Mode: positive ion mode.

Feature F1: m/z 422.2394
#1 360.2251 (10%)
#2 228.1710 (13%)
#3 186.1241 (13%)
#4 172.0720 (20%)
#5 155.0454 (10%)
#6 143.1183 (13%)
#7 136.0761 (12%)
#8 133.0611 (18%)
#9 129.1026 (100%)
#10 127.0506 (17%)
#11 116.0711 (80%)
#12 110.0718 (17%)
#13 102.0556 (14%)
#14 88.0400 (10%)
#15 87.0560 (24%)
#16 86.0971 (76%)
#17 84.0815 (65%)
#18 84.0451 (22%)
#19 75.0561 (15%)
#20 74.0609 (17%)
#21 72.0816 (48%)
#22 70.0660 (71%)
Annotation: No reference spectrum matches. No formula scored well. Low-mass fragments fit 172.0720 C6H10N3O3+, 155.0454 C6H7N2O3+, 127.0506 C5H7N2O2+, 116.0711 C5H10NO2+, 110.0718 C5H8N3+, 102.0556 C4H8NO2+, 88.0400 C3H6NO2+, 87.0560 C3H7N2O+, 86.0971 C5H12N+, 84.0815 C5H10N+, 84.0451 C4H6NO+, 75.0561 C2H7N2O+, 74.0609 C3H8NO+, 72.0816 C4H10N+, 70.0660 C4H8N+. Often a marker: 110.0718 (histidine immonium), 86.0971 (leucine or isoleucine immonium), 84.0815 (lysine or pipecolate immonium); isomers are possible. tR 434 s.

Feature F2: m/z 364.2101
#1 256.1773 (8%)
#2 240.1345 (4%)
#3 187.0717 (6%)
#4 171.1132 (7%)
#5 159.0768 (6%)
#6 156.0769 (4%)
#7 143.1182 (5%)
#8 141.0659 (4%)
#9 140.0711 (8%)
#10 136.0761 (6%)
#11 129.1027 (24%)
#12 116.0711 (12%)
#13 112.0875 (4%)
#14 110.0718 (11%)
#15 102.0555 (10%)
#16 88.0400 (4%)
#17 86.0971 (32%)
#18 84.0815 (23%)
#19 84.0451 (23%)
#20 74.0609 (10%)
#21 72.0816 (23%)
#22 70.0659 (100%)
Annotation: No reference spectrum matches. No formula scored well. Low-mass fragments fit 159.0768 C6H11N2O3+, 116.0711 C5H10NO2+, 110.0718 C5H8N3+, 102.0555 C4H8NO2+, 86.0971 C5H12N+, 84.0815 C5H10N+, 84.0451 C4H6NO+, 74.0609 C3H8NO+, 72.0816 C4H10N+, 70.0659 C4H8N+. Often a marker: 86.0971 (leucine or isoleucine immonium), 84.0815 (lysine or pipecolate immonium), 84.0451 (glutamate or glutamine fragment); isomers are possible. tR 435 s.

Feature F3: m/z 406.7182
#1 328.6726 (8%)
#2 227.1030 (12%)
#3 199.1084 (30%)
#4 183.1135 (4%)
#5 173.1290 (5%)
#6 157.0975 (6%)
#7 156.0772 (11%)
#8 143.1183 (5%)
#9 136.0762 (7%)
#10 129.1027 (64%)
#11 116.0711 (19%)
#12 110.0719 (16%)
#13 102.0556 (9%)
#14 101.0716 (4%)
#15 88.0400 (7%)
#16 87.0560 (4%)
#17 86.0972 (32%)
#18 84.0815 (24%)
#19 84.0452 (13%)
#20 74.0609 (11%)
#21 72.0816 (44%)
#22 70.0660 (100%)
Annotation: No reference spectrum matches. No formula scored well. Low-mass fragments fit 156.0772 C6H10N3O2+, 116.0711 C5H10NO2+, 102.0556 C4H8NO2+, 88.0400 C3H6NO2+, 86.0972 C5H12N+, 84.0815 C5H10N+, 84.0452 C4H6NO+, 74.0609 C3H8NO+, 72.0816 C4H10N+, 70.0660 C4H8N+. Often a marker: 86.0972 (leucine or isoleucine immonium), 84.0815 (lysine or pipecolate immonium), 70.0660 (proline immonium); isomers are possible. tR 436 s.

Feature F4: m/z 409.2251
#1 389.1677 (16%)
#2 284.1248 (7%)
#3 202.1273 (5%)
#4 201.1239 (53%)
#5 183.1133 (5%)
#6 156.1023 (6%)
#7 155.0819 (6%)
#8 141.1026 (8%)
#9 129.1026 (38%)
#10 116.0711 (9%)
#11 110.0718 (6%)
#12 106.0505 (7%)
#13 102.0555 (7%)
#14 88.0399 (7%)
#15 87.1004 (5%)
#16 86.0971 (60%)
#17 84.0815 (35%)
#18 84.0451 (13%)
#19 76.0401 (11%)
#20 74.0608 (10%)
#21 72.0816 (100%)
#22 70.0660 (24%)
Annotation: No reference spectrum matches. No formula scored well. Low-mass fragments fit 116.0711 C5H10NO2+, 110.0718 C5H8N3+, 106.0505 C3H8NO3+, 102.0555 C4H8NO2+, 88.0399 C3H6NO2+, 86.0971 C5H12N+, 84.0815 C5H10N+, 84.0451 C4H6NO+, 76.0401 C2H6NO2+, 74.0608 C3H8NO+, 72.0816 C4H10N+, 70.0660 C4H8N+. Often a marker: 86.0971 (leucine or isoleucine immonium), 84.0815 (lysine or pipecolate immonium), 70.0660 (proline immonium); isomers are possible. tR 438 s.

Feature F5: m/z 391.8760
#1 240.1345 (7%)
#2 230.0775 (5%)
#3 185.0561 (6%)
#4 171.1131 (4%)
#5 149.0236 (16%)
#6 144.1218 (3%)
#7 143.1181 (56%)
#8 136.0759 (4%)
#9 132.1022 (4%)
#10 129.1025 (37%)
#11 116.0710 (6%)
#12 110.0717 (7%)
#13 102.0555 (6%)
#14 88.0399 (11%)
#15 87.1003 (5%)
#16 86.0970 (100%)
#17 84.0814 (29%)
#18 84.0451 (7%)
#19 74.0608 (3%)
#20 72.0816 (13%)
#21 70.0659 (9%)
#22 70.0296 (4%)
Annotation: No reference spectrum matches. No formula scored well. Low-mass fragments fit 116.0710 C5H10NO2+, 110.0717 C5H8N3+, 102.0555 C4H8NO2+, 88.0399 C3H6NO2+, 86.0970 C5H12N+, 84.0814 C5H10N+, 84.0451 C4H6NO+, 72.0816 C4H10N+, 70.0659 C4H8N+. Often a marker: 86.0970 (leucine or isoleucine immonium), 84.0814 (lysine or pipecolate immonium); isomers are possible. tR 438 s.

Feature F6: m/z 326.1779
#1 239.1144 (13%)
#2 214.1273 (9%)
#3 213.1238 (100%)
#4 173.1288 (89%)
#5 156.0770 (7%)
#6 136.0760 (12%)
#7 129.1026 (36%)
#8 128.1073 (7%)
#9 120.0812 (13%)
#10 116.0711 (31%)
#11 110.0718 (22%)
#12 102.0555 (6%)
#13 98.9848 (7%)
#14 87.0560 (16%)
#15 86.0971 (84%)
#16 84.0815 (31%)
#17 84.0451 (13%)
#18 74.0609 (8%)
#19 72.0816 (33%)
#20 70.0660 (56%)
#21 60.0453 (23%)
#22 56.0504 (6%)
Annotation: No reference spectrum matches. No formula scored well. Low-mass fragments fit 120.0812 C8H10N+, 116.0711 C5H10NO2+, 110.0718 C5H8N3+, 102.0555 C4H8NO2+, 87.0560 C3H7N2O+, 86.0971 C5H12N+, 84.0815 C5H10N+, 84.0451 C4H6NO+, 74.0609 C3H8NO+, 72.0816 C4H10N+, 70.0660 C4H8N+, 60.0453 C2H6NO+, 56.0504 C3H6N+. Often a marker: 110.0718 (histidine immonium), 86.0971 (leucine or isoleucine immonium), 84.0815 (lysine or pipecolate immonium); isomers are possible. tR 439 s.

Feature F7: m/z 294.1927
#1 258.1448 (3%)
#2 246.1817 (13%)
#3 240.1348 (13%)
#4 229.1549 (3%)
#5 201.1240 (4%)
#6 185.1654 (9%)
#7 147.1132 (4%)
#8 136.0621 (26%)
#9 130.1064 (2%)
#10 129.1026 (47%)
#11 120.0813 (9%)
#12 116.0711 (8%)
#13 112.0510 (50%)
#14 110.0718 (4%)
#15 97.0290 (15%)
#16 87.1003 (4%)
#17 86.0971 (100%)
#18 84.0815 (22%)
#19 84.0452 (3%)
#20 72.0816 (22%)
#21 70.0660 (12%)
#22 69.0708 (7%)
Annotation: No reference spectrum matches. Candidate ion formulas, none certain: C14H24N5O2+ (88% of fragment height). Low-mass fragments fit 120.0813 C8H10N+, 116.0711 C5H10NO2+, 112.0510 C4H6N3O+, 86.0971 C5H12N+, 84.0815 C5H10N+, 72.0816 C4H10N+, 70.0660 C4H8N+, 69.0708 C5H9+. Often a marker: 86.0971 (leucine or isoleucine immonium), 84.0815 (lysine or pipecolate immonium); isomers are possible. tR 439 s.

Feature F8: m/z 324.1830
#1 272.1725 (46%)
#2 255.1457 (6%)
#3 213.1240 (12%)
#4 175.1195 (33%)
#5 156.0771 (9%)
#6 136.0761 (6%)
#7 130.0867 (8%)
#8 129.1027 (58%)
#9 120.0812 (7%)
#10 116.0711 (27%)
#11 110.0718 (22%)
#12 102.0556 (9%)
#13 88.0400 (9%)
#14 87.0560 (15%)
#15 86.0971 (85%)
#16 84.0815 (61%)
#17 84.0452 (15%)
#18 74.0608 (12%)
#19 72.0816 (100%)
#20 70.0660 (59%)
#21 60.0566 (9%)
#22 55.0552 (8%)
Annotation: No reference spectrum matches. No formula scored well. Low-mass fragments fit 120.0812 C8H10N+, 116.0711 C5H10NO2+, 110.0718 C5H8N3+, 102.0556 C4H8NO2+, 88.0400 C3H6NO2+, 87.0560 C3H7N2O+, 86.0971 C5H12N+, 84.0815 C5H10N+, 84.0452 C4H6NO+, 74.0608 C3H8NO+, 72.0816 C4H10N+, 70.0660 C4H8N+, 55.0552 C4H7+. Often a marker: 110.0718 (histidine immonium), 86.0971 (leucine or isoleucine immonium), 84.0815 (lysine or pipecolate immonium); isomers are possible. tR 439 s.

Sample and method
Organism or sample type: Mus musculus
Acquired on: Q-Exactive
Study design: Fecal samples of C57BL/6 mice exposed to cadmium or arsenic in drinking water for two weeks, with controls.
Time: 2 weeks exposure
Method: nanoLC Q-Exactive positive DDA
Strain: C57BL/6
Material: feces
Medium: drinking water
Data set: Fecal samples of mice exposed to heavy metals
